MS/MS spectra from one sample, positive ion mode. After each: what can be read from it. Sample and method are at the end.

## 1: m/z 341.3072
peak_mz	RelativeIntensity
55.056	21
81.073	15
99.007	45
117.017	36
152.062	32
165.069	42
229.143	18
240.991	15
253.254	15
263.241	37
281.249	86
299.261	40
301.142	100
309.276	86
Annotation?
Tentative composition C21H41O3+. Retention time: 206 s.

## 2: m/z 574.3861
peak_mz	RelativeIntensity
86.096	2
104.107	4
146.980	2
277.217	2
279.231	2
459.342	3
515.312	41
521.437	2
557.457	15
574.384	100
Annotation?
C28H58NNaO7P+; most likely C28H58NO7P as [M+Na]+. No structure assigned. Likely class: Glycerophospholipids. (p = 0.83). Retention time: 206 s.
Fragment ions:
86.096 C5H12N+
104.107 C5H14NO+
146.980 C2H5NaO4P+
277.217 C18H29O2+
279.231 C18H31O2+
515.312 C25H49NaO7P+ (C3H9N lost)
574.384 C28H58NNaO7P+ (precursor)

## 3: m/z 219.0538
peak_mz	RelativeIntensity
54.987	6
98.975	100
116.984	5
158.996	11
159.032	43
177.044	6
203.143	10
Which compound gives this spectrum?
Reads as metal adduct ion. (p = 0.60). Retention time: 208 s.

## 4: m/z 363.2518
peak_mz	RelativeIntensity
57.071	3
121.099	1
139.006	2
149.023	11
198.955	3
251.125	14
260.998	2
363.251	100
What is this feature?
[M+Na]+ of C20H36O4; best candidate, uncertain: Bis(2-ethylhexyl), CCCCC(CC)COC(=O)C=CC(=O)OCC(CC)CCCC. Retention time: 209 s.

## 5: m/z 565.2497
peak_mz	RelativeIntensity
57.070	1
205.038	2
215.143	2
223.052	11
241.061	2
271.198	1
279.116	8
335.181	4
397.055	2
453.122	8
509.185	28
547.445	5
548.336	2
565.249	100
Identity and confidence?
Tentative composition C29H43O7P2+. (p = 0.58). Retention time: 209 s.
Fragment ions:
57.070 C4H9+
205.038 C4H15O5P2+
215.143 C15H19O+
223.052 C11H12O3P+
241.061 C11H14O4P+
335.181 C26H23+
453.122 C21H27O7P2+
509.185 C25H35O7P2+ (C4H8 lost)
565.249 C29H43O7P2+ (precursor)

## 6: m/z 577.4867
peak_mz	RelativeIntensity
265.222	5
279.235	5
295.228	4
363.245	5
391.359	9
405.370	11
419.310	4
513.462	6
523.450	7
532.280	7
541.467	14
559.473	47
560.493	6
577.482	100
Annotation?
Tentative composition C36H65O5+. (p = 0.50). Retention time: 210 s.
Fragment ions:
405.370 C27H49O2+
513.462 C35H61O2+ (CH2O2 + H2O lost)
523.450 C36H59O2+ (3 H2O lost)
559.473 C36H63O4+ (H2O lost)
577.482 C36H65O5+ (precursor)

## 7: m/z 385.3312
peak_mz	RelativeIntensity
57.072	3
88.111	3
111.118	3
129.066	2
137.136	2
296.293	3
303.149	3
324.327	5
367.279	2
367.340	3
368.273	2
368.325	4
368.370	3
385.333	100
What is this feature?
By mass alone: 88.111 C5H14N+. Retention time: 211 s.

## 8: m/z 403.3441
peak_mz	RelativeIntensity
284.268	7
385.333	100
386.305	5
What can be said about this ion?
Formula candidates: C23H47O5+ 0.62; C24H43N4O+ 0.37. The first would be C23H46O5 as [M+H]+. Mass differences fit H2O to 385.333. Retention time: 212 s.

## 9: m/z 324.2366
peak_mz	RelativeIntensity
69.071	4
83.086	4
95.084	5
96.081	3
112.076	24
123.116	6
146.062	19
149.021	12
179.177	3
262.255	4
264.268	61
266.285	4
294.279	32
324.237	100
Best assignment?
By mass alone: 112.076 C6H10NO+, 96.081 C6H10N+, 83.086 C6H11+. Retention time: 213 s.

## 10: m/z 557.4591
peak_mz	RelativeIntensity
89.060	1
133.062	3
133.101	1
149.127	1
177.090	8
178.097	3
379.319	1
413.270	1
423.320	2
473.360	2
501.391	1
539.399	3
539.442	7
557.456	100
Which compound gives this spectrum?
Tentative composition C36H61O4+. (p = 0.56). Retention time: 214 s.
Fragment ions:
133.101 C10H13+
177.090 C11H13O2+
178.097 C11H14O2+•
379.319 C24H43O3+
473.360 C30H49O4+ (C6H12 lost)
501.391 C32H53O4+ (C4H8 lost)
539.442 C36H59O3+ (H2O lost)
557.456 C36H61O4+ (precursor)

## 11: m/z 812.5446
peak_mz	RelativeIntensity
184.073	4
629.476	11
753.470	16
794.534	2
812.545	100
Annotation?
Tentative composition C42H80NNaO10P+. Likely class: Glycerophospholipids. This ion alone may not settle the call. (p = 0.86). Retention time: 215 s.
Fragment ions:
753.470 C39H71NaO10P+ (C3H9N lost)
794.534 C42H78NNaO9P+ (H2O lost)
812.545 C42H80NNaO10P+ (precursor)

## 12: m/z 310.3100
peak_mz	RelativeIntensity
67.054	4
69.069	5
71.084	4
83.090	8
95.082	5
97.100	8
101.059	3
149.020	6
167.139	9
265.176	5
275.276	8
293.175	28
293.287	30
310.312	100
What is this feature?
Tentative composition C20H40NO+. This scan alone may not settle the call. Retention time: 219 s.

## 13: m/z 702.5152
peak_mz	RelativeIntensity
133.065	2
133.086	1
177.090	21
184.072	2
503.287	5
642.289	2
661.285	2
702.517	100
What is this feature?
Formula candidates: C38H72NO10+ 0.20. Retention time: 220 s.

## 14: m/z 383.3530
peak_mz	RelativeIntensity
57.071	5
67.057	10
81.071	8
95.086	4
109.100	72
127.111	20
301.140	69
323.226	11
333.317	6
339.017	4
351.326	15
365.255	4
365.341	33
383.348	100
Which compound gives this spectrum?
Tentative composition C24H47O3+. Retention time: 222 s.

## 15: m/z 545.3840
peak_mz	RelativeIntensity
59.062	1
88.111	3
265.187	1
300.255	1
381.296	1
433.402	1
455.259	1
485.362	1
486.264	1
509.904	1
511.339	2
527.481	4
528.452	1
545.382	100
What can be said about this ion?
Mass differences fit C2H4O2 to 485.362. By mass alone: 88.111 C5H14N+. Retention time: 222 s.

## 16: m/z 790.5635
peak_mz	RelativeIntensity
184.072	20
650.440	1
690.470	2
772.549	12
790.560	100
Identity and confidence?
Tentative composition C42H81NO10P+. Likely class: Glycerophospholipids. (p = 0.90). Retention time: 223 s.
Fragment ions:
184.072 C9H12O4+•
650.440 C33H65NO9P+
690.470 C36H69NO9P+
772.549 C42H79NO9P+ (H2O lost)
790.560 C42H81NO10P+ (precursor)

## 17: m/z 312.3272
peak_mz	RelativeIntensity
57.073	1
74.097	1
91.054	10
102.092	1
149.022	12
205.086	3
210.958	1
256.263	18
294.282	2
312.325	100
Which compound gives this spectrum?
Tentative composition C20H42NO+. Retention time: 224 s.

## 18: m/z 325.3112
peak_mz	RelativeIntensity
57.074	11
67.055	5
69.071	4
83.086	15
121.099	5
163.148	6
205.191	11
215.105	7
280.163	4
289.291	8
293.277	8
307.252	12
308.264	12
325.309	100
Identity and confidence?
Tentative composition C21H41O2+. Retention time: 224 s.

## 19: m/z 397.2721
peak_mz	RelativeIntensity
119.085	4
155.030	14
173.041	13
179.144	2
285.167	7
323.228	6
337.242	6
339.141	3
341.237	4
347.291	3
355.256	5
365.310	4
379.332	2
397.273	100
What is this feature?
Ion formula C21H42KO4+; adduct and structure open. This ion alone may not settle the call. Retention time: 225 s.

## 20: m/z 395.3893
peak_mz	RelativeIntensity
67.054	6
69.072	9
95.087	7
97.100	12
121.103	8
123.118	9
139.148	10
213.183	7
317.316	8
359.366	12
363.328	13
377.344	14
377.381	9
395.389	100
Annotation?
Mass differences fit 2 H2O to 359.366. By mass alone: 139.148 C10H19+, 97.100 C7H13+, 67.054 C5H7+. Retention time: 226 s.

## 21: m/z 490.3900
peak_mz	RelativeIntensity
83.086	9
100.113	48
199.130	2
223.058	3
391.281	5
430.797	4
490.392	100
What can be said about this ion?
C30H52NO4+; most likely C30H51NO4 as [M+H]+. No structure assigned. (p = 0.78). Retention time: 227 s.
Fragment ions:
83.086 C6H11+
100.113 C6H14N+
391.281 C24H39O4+ (C6H13N lost)
490.392 C30H52NO4+ (precursor)

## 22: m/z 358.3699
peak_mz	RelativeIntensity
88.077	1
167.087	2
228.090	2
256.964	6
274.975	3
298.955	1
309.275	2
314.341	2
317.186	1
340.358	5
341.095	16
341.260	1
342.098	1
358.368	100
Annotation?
Tentative composition C22H48NO2+. Retention time: 231 s.

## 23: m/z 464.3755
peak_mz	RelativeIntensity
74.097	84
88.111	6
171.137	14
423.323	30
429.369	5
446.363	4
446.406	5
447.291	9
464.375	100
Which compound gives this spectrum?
Tentative composition C28H50NO4+. This scan alone may not settle the call. (p = 0.76). Retention time: 232 s.
Fragment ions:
74.097 C4H12N+
88.111 C5H14N+
171.137 C10H19O2+
446.363 C28H48NO3+ (H2O lost)
464.375 C28H50NO4+ (precursor)

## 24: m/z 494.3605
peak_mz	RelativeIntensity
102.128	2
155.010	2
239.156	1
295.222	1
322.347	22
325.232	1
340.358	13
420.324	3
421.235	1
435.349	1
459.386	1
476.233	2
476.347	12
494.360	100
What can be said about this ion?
Likely the lipid LPE O-20:1 (C25H52NO6P, [M+H]+). (p = 0.89). Retention time: 232 s.
Fragment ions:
102.128 C6H16N+
155.010 C3H8O5P+
322.347 C22H44N+
340.358 C22H46NO+
420.324 C22H47NO4P+ (C3H6O2 lost)
476.347 C25H51NO5P+ (H2O lost)
494.360 C25H53NO6P+ (precursor)

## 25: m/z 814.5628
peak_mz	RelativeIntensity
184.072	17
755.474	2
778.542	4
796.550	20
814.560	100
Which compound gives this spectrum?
Tentative composition C44H81NO10P+. Likely class: Glycerophospholipids. (p = 0.83). Retention time: 233 s.
Fragment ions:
184.072 C5H15NO4P+
796.550 C44H79NO9P+ (H2O lost)
814.560 C44H81NO10P+ (precursor)

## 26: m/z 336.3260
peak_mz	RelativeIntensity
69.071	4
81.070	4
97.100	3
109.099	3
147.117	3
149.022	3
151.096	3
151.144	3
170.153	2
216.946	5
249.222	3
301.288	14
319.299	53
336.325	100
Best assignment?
Tentative composition C22H42NO+. (p = 0.80). Retention time: 234 s.
Fragment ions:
81.070 C6H9+
147.117 C11H15+
170.153 C10H20NO+
249.222 C17H29O+ (C5H13N lost)
301.288 C22H37+ (H2O + NH3 lost)
319.299 C22H39O+ (NH3 lost)
336.325 C22H42NO+ (precursor)

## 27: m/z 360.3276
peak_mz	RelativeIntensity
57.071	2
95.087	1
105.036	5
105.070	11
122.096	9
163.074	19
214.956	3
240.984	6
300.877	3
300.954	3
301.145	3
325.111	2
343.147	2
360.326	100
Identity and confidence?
Ion formula C24H42NO+; adduct and structure open. Retention time: 236 s.

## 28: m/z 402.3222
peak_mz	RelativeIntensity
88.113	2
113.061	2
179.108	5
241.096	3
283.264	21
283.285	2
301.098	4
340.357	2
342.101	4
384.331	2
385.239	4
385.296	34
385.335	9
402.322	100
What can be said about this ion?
Formula candidates: C22H44NO5+ 0.78. Under C22H44NO5+: peaks explained: 385.296 C22H41O5+, 283.264 C18H35O2+, 113.061 C6H9O2+. Retention time: 237 s.

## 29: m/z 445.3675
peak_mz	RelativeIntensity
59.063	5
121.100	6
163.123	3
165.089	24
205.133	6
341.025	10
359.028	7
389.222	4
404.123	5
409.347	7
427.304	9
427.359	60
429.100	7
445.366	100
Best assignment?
Tentative composition C29H49O3+. (p = 0.56). Retention time: 237 s.
Fragment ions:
121.100 C9H13+
409.347 C29H45O+ (2 H2O lost)
427.359 C29H47O2+ (H2O lost)
445.366 C29H49O3+ (precursor)

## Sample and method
Sample: run type: pooled QC
Study: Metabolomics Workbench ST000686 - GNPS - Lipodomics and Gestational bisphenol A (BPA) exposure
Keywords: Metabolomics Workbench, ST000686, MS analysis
